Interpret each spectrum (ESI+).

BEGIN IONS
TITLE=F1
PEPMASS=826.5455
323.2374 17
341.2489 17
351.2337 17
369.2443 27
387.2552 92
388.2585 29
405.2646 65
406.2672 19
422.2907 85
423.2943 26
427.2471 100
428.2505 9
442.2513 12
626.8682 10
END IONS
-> Likely formula C24H36O5 ([2M+NH4]+, ion C48H76NO10+). Class: Steroids and steroid derivatives. Another ion of the same compound would help confirm this. (p = 0.77). RT 4.0 min.

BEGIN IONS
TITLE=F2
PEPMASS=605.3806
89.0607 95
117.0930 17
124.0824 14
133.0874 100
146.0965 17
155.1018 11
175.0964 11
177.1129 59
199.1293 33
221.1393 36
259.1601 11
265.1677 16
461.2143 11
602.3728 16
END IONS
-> Tentative composition C38H53O6+. A better scan would help confirm this. (p = 0.80). RT 3.9 min.
Candidates for C19H26O3 [2M+H]+, with the chance of each: 4-Androsten-11beta-ol-3,17-dione, CC12CC(O)C3C(CCC4=CC(=O)CCC43C)C1CCC2=O, p=0.30; 7alpha-Hydroxyandrost-4-ene-3,17-dione, CC12CCC3C(C(O)CC4=CC(=O)CCC43C)C1CCC2=O, p=0.14; 9alpha-hydroxy-androst-4-ene-3,17-dione, CC12CCC3(O)C(CCC4=CC(=O)CCC43C)C1CCC2=O, p=0.07; 6beta-hydroxyandrost-4-ene-3,17-dione, CC12CCC3C(CC(O)C4=CC(=O)CCC43C)C1CCC2=O, p=0.05; none of these, p=0.44

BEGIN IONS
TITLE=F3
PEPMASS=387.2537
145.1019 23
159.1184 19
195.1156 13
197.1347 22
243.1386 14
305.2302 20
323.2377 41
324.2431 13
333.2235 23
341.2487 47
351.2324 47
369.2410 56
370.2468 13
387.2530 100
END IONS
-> Precursor loses 2 H2O to 351.2324, CH2O2 to 341.2487, 3 H2O to 333.2235, CH2O2 + H2O to 323.2377. Peaks explained: 351.2324 C24H31O2+, 341.2487 C23H33O2+. Ion formula C24H35O4+; adduct and structure open. Class: Steroids and steroid derivatives. (p = 1.00). RT 3.9 min.
Candidates, with the chance of each: 3a-7,12-diketo-cholanic-acid, CC(CCC(=O)O)C1CCC2C3C(=O)CC4CC(O)CCC4(C)C3CC(=O)C12C as [M+H-H2O]+, p=0.10; 3,12-Dioxo-5beta-chol-7-en-24-oic Acid, CC(CCC(=O)O)C1CCC2C3=CCC4CC(=O)CCC4(C)C3CC(=O)C21C as [M+H]+, p=0.09; none of these, p=0.81

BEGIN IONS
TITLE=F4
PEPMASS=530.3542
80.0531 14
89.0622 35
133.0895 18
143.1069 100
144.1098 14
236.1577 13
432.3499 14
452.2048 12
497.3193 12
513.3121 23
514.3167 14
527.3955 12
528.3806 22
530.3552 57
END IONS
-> Ion formula C24H52NO11+; adduct and structure open. A better scan would help confirm this. RT 4.3 min.

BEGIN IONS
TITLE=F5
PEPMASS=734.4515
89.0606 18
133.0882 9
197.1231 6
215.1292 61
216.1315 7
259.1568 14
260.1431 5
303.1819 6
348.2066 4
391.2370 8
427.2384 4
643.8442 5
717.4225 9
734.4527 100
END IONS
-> Likely formula C33H64O16 ([M+NH4]+, ion C33H68NO16+). A better scan would help confirm this. (p = 0.81). RT 4.0 min.

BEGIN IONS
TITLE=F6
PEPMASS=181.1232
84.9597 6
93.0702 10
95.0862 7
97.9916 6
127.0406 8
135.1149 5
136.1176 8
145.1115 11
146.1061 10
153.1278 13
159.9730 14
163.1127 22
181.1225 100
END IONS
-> Precursor loses H2O to 163.1127. Fragments: 163.1127 C11H15O+, 153.1278 C10H17O+, 93.0702 C7H9+. Likely formula C11H16O2 ([M+H]+, ion C11H17O2+). RT 4.2 min.

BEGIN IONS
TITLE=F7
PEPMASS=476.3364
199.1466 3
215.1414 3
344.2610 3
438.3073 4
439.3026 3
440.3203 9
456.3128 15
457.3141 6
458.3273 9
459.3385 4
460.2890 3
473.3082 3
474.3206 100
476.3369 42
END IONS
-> Tentative composition C28H46NO5+. Another ion of the same compound would help confirm this. RT 4.1 min.

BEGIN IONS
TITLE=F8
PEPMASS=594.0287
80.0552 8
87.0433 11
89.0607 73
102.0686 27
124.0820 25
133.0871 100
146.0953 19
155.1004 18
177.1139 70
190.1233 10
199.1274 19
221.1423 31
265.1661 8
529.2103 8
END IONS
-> Tentative composition C25H20BrF3N3O4S+. Another ion of the same compound would help confirm this. (p = 0.55). RT 3.9 min.

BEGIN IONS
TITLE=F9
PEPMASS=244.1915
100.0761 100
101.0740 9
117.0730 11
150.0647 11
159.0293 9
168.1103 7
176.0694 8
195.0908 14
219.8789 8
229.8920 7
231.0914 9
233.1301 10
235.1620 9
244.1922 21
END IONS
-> Tentative composition C13H26NO3+. (p = 0.61). RT 4.2 min.

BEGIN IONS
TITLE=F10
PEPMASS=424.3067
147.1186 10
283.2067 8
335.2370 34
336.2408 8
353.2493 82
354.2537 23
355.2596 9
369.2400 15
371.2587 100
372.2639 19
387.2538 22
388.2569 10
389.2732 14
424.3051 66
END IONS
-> Precursor loses H2O + NH3 to 389.2732. [M+NH4]+ of C24H38O5; a weak lead is 7-Ketodeoxycholic acid, CC(CCC(=O)O)C1CCC2C3C(=O)CC4CC(O)CCC4(C)C3CC(O)C12C or something close to it. A better scan would help confirm this. (p = 0.52). RT 4.0 min.
Candidates for C24H38O5 [M+NH4]+, with the chance of each: 3-alpha-7-beta-12-keto, CC(CCC(=O)O)C1CCC2C3C(O)CC4CC(O)CCC4(C)C3CC(=O)C12C, p=0.23; 7-Ketodeoxycholic acid, CC(CCC(=O)O)C1CCC2C3C(=O)CC4CC(O)CCC4(C)C3CC(O)C12C, p=0.19; 3beta,7alpha,12alpha-Trihydroxychol-5-en-24-oic Acid, CC(CCC(=O)O)C1CCC2C3C(O)C=C4CC(O)CCC4(C)C3CC(O)C12C, p=0.05; 3-Dehydrocholic acid, CC(CCC(=O)O)C1CCC2C3C(O)CC4CC(=O)CCC4(C)C3CC(O)C12C, p=0.05; none of these, p=0.48

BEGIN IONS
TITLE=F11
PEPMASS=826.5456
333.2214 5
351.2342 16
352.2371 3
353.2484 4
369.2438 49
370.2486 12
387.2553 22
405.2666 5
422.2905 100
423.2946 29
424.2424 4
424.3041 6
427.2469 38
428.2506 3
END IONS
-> [2M+NH4]+ of C24H36O5; a weak lead is 3a-7,12-diketo-cholanic-acid, CC(CCC(=O)O)C1CCC2C3C(=O)CC4CC(O)CCC4(C)C3CC(=O)C12C or something close to it. Class: Steroids and steroid derivatives. Another ion of the same compound would help confirm this. (p = 0.67). RT 4.4 min.

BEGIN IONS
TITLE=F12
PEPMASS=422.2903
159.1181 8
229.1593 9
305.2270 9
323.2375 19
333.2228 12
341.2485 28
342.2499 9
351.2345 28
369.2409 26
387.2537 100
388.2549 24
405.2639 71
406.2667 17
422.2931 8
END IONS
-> Precursor loses NH3 to 405.2639, H2O + NH3 to 387.2537. [M+NH4]+ of C24H36O5; a weak lead is 3a-7,12-diketo-cholanic-acid, CC(CCC(=O)O)C1CCC2C3C(=O)CC4CC(O)CCC4(C)C3CC(=O)C12C or something close to it. (p = 0.62). RT 4.0 min.
Candidates for C24H36O5 [M+NH4]+, with the chance of each: 3a-7,12-diketo-cholanic-acid, CC(CCC(=O)O)C1CCC2C3C(=O)CC4CC(O)CCC4(C)C3CC(=O)C12C, p=0.14; 3alpha-Hydroxy-1,7-dioxo-5beta-cholan-24-oic Acid, CC(CCC(=O)O)C1CCC2C3C(=O)CC4CC(O)CC(=O)C4(C)C3CCC12C, p=0.04; 3alpha,11-Dihydroxy-12-oxo-5beta-chol-9(11)-en-24-oic Acid, CC(CCC(=O)O)C1CCC2C3CCC4CC(O)CCC4(C)C3=C(O)C(=O)C12C, p=0.04; none of these, p=0.78

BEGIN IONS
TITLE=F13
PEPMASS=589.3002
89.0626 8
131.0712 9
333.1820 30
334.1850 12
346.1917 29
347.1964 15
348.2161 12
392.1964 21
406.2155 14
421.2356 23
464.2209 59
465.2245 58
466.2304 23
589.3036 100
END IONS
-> Fragment formulas: 465.2245 C30H29N2O3+, 421.2356 C22H33N2O6+, 346.1917 C22H24N3O+, 131.0712 C6H11O3+. Tentative composition C33H41N4O6+. Class: Tetrapyrroles and derivatives. (p = 0.88). RT 4.2 min.
Candidates for C33H40N4O6 [M+H]+, with the chance of each: CC=C1C(=CC2=NC(=Cc3[nH]c(CC4NC(=O)C(CC)=C4C)c(C)c3CCC(=O)O)C(CCC(=O)O)=C2C)NC(=O)C1C (in silico), p=0.10; none of these, p=0.90

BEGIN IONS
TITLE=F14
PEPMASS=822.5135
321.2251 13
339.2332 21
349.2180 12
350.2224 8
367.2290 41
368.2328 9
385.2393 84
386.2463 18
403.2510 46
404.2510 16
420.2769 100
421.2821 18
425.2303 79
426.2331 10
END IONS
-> [2M+NH4]+ of C24H34O5; a weak lead is Dehydrocholic acid, CC(CCC(=O)O)C1CCC2C3C(=O)CC4CC(=O)CCC4(C)C3CC(=O)C12C or something close to it. Another ion of the same compound would help confirm this. (p = 0.64). RT 4.2 min.

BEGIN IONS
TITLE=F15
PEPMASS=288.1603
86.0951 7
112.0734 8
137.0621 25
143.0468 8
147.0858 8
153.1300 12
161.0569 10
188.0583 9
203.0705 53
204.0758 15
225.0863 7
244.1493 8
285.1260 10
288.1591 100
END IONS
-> Likely formula C17H21NO3 ([M+H]+, ion C17H22NO3+). RT 4.3 min.

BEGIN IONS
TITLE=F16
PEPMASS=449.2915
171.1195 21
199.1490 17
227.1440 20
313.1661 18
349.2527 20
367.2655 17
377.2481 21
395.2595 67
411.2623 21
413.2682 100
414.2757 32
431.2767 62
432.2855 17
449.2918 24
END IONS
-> Precursor loses 3 H2O to 395.2595. Tentative composition C26H41O6+. (p = 0.83). RT 4.3 min.
Candidates for C26H40O6 [M+H]+, with the chance of each: CC(=O)C1(O)CC2CC(O)CCC2(C)C2CC(=O)C3(C)C(C(C)CCC(=O)O)CCC3C21, p=0.07; CC(CCC(=O)O)C1CCC2C3C(O)CC4CC5(CCC4(C)C3CC(=O)C12C)OCCO5, p=0.04; none of these, p=0.89

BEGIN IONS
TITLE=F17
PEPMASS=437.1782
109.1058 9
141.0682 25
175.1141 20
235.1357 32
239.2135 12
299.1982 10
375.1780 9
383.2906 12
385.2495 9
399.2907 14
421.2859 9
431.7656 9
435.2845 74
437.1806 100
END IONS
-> Tentative composition C20H30NaO9+. A better scan would help confirm this. RT 4.3 min.

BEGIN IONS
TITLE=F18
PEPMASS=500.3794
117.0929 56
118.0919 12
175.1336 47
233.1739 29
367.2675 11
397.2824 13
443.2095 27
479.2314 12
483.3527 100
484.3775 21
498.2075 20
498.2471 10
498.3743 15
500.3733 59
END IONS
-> Precursor loses NH3 to 483.3527. Fragments with one fitting formula: 117.0929 C6H13O2+. RT 4.4 min.

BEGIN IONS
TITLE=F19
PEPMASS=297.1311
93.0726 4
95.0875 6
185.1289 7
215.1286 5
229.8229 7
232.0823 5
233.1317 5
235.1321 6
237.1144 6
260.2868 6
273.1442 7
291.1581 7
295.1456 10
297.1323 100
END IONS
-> Tentative composition C13H22NaO6+. A better scan would help confirm this. RT 4.3 min.

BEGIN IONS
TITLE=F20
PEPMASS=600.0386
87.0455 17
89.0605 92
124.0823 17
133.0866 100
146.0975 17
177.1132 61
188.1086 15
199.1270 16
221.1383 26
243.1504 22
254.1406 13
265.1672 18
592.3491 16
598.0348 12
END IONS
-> Fragments with one fitting formula: 146.0975 C10H12N+, 89.0605 C4H9O2+, 87.0455 C4H7O2+. Commonly read as 89.0605 (polyethylene glycol unit), though other structures fit. RT 3.9 min.

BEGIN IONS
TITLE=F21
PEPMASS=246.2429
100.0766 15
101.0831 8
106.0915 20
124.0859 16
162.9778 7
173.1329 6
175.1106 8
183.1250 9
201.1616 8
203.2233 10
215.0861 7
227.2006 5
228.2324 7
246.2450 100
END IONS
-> Precursor loses H2O to 228.2324. Tentative composition C14H32NO2+. A better scan would help confirm this. RT 4.1 min.

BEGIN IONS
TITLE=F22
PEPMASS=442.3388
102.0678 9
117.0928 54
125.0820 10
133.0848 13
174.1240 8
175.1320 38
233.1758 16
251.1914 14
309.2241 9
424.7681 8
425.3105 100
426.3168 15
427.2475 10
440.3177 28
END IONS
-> [M+NH4]+ of C21H44O8; best candidate, uncertain: PPG (7), CC(O)COC(C)COC(C)COC(C)COC(C)COC(C)COC(C)CO. A better scan would help confirm this. (p = 0.55). RT 4.1 min.
Candidates for C21H44O8 [M+NH4]+, with the chance of each: PPG (7), CC(O)COC(C)COC(C)COC(C)COC(C)COC(C)COC(C)CO, p=0.55; CC(O)COCC(C)OCC(C)OCC(C)OCC(C)OCC(C)OCC(C)O, p=0.03; none of these, p=0.42

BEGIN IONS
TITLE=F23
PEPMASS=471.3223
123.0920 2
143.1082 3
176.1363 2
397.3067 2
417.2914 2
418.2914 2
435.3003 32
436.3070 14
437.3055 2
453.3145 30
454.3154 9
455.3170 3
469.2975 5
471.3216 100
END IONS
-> Precursor loses H2O to 453.3145, 2 H2O to 435.3003. Tentative composition C28H43N2O4+. (p = 0.70). RT 4.3 min.
Candidates for C28H42N2O4 [M+H]+, with the chance of each: CC(O)C12Cc3c(CO)c(CO)nn3CC1CC1C3CC=C4CC(O)CCC4(C)C3CCC12C, p=0.20; none of these, p=0.80

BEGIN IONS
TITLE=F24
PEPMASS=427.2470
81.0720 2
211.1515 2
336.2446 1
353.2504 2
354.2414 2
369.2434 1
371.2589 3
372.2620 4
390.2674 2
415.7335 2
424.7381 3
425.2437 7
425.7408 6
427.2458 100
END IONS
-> Precursor loses C2H2O3 to 353.2504. Ion formula C24H36NaO5+; adduct and structure open. Another ion of the same compound would help confirm this. RT 4.0 min.

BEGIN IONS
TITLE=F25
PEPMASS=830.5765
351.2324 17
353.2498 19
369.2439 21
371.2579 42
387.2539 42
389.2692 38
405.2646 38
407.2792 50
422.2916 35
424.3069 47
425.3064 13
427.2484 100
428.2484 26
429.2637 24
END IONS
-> Tentative composition C48H80NO10+. Another ion of the same compound would help confirm this. (p = 0.88). RT 4.1 min.

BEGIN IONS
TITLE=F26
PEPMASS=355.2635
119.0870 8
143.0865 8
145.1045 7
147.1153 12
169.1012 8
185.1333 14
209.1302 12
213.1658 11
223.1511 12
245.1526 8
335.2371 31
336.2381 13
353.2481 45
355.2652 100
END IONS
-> Tentative composition C24H35O2+. RT 4.1 min.

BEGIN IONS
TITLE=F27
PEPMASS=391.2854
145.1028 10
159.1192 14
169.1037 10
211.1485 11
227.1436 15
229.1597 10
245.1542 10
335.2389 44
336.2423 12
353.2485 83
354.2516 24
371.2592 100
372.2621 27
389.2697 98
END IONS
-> Fragment formulas: 229.1597 C16H21O+, 211.1485 C16H19+, 159.1192 C12H15+, 145.1028 C11H13+. Ion formula C24H39O4+; adduct and structure open. RT 4.1 min.

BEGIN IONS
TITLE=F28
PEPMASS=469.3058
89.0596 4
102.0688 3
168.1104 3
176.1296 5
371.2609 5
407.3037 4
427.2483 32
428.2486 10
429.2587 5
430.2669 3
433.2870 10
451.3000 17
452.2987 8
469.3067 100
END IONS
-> Precursor loses H2O to 451.3000, 2 H2O to 433.2870. Tentative composition C22H45O10+. A better scan would help confirm this. RT 4.1 min.

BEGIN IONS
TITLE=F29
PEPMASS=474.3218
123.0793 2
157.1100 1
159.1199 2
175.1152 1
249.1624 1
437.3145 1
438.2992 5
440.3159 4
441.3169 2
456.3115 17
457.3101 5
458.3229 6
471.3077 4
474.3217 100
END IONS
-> Precursor loses H2O to 456.3115. Tentative composition C28H44NO5+. (p = 0.74). RT 4.1 min.

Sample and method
Source: Homo sapiens
MS platform: maXis
Study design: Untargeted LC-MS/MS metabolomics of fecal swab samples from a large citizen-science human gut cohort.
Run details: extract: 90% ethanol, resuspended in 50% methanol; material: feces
Title: AmericanGut3K dataset
